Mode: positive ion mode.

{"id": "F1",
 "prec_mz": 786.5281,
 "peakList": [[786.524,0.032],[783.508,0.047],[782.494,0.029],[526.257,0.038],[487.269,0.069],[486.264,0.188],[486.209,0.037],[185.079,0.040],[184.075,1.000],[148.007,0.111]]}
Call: Tentatively the lipid PC 34:4;O2 (C42H76NO10P, [M+H]+). A better scan would help confirm this. Retention time: 8.8 min.

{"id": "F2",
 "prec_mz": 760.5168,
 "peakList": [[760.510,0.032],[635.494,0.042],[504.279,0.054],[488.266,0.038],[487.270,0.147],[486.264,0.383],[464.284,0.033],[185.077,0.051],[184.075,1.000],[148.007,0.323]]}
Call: Tentatively the lipid PS 34:2 (C40H74NO10P, [M+H]+). A better scan would help confirm this. Retention time: 8.8 min.

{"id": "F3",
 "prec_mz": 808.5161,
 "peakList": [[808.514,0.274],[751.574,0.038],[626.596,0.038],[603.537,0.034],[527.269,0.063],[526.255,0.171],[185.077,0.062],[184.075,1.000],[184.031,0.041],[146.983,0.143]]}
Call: Tentatively the lipid PC 36:7;O2 (C44H74NO10P, [M+H]+). A better scan would help confirm this. Retention time: 8.6 min.

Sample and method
Source given for the study: animalia
MS platform: maXis
Preparation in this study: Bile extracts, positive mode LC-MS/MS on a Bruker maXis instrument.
Method: positive mode LC-MS/MS, maXis
Material: bile
Study: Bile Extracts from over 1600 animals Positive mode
